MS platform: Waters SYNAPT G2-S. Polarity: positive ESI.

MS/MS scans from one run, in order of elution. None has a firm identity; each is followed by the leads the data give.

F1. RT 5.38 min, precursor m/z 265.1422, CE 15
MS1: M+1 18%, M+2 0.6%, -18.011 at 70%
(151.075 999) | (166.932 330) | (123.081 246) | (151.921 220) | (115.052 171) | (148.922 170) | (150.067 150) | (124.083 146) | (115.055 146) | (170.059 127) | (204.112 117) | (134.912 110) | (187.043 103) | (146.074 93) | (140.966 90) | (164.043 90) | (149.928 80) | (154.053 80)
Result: Peaks explained: 151.075 C9H11O2+, 123.081 C8H11O+, 115.055 C9H7+. Ion formula probably C15H21O4+.
Structure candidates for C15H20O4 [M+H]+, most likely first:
- Gamma-CEHC, Cc1c(O)cc2c(c1C)OC(C)(CCC(=O)O)CC2 12%
- none of these 88%

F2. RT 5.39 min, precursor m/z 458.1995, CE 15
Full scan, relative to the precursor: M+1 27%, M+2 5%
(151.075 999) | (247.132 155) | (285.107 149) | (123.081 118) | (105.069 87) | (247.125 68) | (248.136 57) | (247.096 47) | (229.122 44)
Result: C21H32NO10+; most likely C21H28O10 as [M+NH4]+. No structure assigned. A better scan would help confirm this.
Structure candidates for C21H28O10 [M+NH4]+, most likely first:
- gamma-CEHC glucuronide, Cc1c(OC2OC(C(=O)O)C(O)C(O)C2O)cc2c(c1C)OC(C)(CCC(=O)O)CC2 15%
- none of these 85%

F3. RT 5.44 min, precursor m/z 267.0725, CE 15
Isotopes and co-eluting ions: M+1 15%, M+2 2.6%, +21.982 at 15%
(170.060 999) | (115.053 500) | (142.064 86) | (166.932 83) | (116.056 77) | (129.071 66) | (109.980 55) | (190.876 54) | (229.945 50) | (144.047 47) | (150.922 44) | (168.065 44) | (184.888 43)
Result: Ion formula probably C13H12N2NaO3+. A better scan would help confirm this.
Structure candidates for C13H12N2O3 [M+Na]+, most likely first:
- 2-[3-(1H-indol-2-yl)prop-2-enoylamino]acetic acid, O=C(O)CNC(=O)C=Cc1cc2ccccc2[nH]1 11%
- Indolyl-3-acryloylglycine, O=C(O)CNC(=O)C=Cc1c[nH]c2ccccc12 4%
- none of these 85%

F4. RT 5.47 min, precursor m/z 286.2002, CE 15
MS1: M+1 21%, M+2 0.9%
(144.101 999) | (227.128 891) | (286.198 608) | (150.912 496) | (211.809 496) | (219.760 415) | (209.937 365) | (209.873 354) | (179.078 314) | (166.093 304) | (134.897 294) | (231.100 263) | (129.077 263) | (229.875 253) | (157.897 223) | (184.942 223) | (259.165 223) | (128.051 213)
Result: Neutral losses: C3H9N to 227.128. Ion formula probably C15H28NO4+. Much of the strong signal is not assigned to this ion.

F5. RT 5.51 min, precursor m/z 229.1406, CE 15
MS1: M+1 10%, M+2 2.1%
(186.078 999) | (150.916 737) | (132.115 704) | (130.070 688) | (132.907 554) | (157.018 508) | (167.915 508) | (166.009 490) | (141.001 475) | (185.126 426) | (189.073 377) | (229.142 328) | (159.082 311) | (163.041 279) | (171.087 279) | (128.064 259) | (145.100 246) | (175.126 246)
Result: Unassigned.

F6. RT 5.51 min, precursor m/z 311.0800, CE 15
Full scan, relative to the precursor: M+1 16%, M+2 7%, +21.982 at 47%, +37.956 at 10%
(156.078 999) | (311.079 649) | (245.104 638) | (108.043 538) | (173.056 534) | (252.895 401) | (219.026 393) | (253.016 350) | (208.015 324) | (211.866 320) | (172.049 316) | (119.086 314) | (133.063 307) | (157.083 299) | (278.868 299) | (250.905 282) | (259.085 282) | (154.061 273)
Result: Peaks explained: 245.104 C12H13N4O2+, 173.056 C6H9N2O4+, 156.078 C6H10N3O2+. [M+H]+ of C12H14N4O4S; best candidate, uncertain: Sulfadimethoxine, COc1cc(NS(=O)(=O)c2ccc(N)cc2)nc(OC)n1.
Structure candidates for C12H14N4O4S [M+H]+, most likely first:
- Sulfadimethoxine, COc1cc(NS(=O)(=O)c2ccc(N)cc2)nc(OC)n1 61%
- Sulfadoxine, COc1ncnc(NS(=O)(=O)c2ccc(N)cc2)c1OC 11%
- sulphamoprine, COc1cc(OC)nc(NS(=O)(=O)c2ccc(N)cc2)n1 6%
- none of these 22%

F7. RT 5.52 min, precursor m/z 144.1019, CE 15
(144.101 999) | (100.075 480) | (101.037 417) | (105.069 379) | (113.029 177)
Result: Ion formula C7H14NO2+; adduct and structure open. The spectrum may be mixed.

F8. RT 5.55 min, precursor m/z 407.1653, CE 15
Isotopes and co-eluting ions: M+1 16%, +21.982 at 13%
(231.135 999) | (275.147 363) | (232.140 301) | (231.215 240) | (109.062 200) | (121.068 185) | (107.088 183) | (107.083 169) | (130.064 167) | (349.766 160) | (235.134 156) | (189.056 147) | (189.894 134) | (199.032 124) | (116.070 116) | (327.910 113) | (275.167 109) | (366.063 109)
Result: Neutral losses: C6H8O6 to 231.135. Small ions: 116.070 C5H10NO2+.

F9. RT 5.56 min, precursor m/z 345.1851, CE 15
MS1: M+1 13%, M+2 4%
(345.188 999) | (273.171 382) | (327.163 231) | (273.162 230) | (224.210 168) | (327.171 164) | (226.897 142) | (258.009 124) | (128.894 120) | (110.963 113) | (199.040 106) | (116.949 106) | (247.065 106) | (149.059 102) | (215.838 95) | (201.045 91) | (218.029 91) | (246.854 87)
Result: Ion formula C15H30NaO7+; adduct and structure open. A better scan would help confirm this.

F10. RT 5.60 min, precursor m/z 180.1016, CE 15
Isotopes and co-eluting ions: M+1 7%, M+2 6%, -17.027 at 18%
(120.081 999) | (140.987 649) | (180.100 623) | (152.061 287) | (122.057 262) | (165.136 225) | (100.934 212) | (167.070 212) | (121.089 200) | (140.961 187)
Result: Neutral losses: C2H4O2 to 120.081. Small ions: 120.081 C8H10N+. Possible markers: 120.081 (phenylalanine immonium).

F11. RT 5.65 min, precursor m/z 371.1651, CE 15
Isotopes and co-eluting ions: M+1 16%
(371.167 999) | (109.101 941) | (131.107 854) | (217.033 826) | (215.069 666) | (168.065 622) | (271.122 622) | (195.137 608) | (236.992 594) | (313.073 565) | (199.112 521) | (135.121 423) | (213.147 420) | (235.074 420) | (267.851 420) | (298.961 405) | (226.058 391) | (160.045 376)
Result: Ion formula C16H28NaO8+; adduct and structure open. A better scan would help confirm this. Much of the strong signal is not assigned to this ion.

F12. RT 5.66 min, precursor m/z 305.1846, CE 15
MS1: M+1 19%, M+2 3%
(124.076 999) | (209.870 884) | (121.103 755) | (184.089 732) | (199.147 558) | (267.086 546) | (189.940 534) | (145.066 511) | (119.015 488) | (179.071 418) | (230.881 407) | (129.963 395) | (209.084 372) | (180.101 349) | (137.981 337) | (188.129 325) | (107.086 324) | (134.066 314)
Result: Ion formula C17H25N2O3+; adduct and structure open. A better scan would help confirm this. Much of the strong signal is not assigned to this ion.

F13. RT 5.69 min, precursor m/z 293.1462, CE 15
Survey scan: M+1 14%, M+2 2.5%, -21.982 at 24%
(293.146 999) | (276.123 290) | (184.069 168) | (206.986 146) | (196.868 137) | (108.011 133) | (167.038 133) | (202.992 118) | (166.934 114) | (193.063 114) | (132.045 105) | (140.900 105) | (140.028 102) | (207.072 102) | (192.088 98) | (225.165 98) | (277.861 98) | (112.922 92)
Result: Ion formula C13H22N2NaO4+; adduct and structure open. A better scan would help confirm this.

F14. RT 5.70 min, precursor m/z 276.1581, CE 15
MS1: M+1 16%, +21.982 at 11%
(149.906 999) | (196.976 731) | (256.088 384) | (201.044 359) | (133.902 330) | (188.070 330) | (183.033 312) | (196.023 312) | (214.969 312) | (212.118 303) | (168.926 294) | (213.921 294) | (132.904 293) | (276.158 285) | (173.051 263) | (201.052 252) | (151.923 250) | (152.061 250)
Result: Ion formula C16H22NO3+; adduct and structure open. A better scan would help confirm this. Much of the strong signal is not assigned to this ion.

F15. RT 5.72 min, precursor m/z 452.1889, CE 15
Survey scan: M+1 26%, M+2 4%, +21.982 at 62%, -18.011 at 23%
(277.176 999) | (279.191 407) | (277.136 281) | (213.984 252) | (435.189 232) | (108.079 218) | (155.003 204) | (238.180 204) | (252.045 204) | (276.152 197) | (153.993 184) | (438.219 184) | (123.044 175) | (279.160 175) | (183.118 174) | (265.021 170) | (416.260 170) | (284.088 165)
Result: Ion formula C22H30NO9+; adduct and structure open. A better scan would help confirm this.

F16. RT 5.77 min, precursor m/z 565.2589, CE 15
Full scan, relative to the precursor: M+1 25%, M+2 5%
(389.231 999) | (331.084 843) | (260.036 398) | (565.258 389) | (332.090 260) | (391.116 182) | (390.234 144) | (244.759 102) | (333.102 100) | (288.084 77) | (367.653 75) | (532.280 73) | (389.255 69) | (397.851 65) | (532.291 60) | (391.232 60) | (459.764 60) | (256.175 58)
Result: Neutral losses: C6H8O6 to 389.231. Ion formula C27H42NaO11+; adduct and structure open. A better scan would help confirm this.

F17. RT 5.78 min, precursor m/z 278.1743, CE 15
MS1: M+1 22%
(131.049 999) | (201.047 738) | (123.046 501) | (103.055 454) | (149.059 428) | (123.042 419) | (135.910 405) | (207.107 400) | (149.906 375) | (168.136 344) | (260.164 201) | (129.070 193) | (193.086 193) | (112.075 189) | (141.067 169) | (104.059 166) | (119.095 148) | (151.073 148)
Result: Neutral losses: H2O to 260.164. Ion formula probably C16H24NO3+. Much of the strong signal is not assigned to this ion.

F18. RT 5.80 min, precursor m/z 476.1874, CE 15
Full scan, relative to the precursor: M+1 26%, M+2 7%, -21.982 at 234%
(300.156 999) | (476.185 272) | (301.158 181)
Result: Neutral losses: C6H8O6 to 300.156. C22H31NNaO9+; most likely C22H31NO9 as [M+Na]+. No structure assigned. This ion alone may not settle the call.

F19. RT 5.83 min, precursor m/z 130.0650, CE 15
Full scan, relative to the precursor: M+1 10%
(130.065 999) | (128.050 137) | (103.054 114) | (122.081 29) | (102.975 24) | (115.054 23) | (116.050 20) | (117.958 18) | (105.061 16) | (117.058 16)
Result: Neutral losses: HCN to 103.054. Fragments: 116.050 C8H6N+, 103.054 C8H7+. [M+H]+ of C9H7N; best candidate, uncertain: Quinoline, c1ccc2ncccc2c1.

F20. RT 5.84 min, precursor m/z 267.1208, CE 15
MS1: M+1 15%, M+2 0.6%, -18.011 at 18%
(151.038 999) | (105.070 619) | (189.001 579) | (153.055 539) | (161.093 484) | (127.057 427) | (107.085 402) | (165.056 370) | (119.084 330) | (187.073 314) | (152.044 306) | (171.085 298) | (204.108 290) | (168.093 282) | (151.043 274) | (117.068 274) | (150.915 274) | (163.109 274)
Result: Neutral losses: C6H10O5 to 105.070. Ion formula probably C14H19O5+. A better scan would help confirm this. Much of the strong signal is not assigned to this ion.

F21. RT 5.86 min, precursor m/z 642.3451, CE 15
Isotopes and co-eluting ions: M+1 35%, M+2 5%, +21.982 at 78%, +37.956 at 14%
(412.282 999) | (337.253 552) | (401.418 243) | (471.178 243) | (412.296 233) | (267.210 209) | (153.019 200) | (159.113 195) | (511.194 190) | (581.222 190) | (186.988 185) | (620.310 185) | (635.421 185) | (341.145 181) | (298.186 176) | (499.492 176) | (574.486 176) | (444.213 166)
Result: Tentatively CC(CCC(=O)NCC(=O)O)C1CCC2C3C(O)CC4CC(OC5OC(C(=O)O)C(O)C(O)C5O)CCC4(C)C3CC(O)C12C or a related isomer (C32H51NO12, [M+H]+). Likely class: Steroids and steroid derivatives. A better scan would help confirm this.
Structure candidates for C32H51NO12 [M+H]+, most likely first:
- CC(CCC(=O)NCC(=O)O)C1CCC2C3C(O)CC4CC(OC5OC(C(=O)O)C(O)C(O)C5O)CCC4(C)C3CC(O)C12C 37%
- CC(CCC(=O)NCC(=O)O)C1CCC2C3C(O)CC4CC(O)CCC4(C)C3CC(OC3OC(C(=O)O)C(O)C(O)C3O)C12C (in silico) 4%
- CC(CCC(=O)NCC(=O)O)C1CCC2C3CCC4CC(OC5OC(C(=O)O)C(O)C(O)C5O)CC(O)C4(C)C3CC(O)C12C 4%
- none of these 55%

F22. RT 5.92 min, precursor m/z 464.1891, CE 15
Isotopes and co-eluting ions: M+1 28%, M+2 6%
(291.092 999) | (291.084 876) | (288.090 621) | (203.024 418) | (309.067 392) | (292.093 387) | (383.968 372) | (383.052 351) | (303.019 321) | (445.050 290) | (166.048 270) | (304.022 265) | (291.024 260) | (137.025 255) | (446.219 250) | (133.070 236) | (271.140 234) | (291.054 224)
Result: Ion formula C23H30NO9+; adduct and structure open. A better scan would help confirm this. Much of the strong signal is not assigned to this ion.

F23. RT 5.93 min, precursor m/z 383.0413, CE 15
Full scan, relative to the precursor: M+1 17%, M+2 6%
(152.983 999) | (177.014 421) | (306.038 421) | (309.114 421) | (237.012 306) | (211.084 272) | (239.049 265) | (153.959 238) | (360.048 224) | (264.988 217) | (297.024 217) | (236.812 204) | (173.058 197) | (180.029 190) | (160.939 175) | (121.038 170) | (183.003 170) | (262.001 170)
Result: Ion formula C16H15O9S+; adduct and structure open. A better scan would help confirm this. Much of the strong signal is not assigned to this ion.

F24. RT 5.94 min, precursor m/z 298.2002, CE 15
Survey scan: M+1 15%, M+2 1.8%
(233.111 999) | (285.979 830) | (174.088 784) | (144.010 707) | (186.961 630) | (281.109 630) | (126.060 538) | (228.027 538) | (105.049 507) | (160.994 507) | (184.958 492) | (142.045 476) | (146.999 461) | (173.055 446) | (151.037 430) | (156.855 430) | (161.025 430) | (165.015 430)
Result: Ion formula C16H28NO4+; adduct and structure open. A better scan would help confirm this. Much of the strong signal is not assigned to this ion.

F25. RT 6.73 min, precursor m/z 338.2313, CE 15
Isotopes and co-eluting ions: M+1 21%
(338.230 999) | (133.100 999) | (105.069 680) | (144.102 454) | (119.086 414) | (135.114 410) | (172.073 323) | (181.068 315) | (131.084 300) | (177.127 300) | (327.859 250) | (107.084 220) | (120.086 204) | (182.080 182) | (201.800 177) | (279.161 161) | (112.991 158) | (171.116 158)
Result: Assigned ions: 144.102 C7H14NO2+, 133.100 C10H13+, 119.086 C9H11+, 105.069 C8H9+. Ion formula probably C19H32NO4+.
Structure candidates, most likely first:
- Restricticin, CCCC=CC=CC=C(C)C1OCC(C)C(OC)C1OC(=O)CN as [M+H]+ 12%
- C=C1CCC2C(C)C(O)CCC2(C)C1CC=C1C(=O)OCC1O as [M+NH4]+ 4%
- none of these 84%
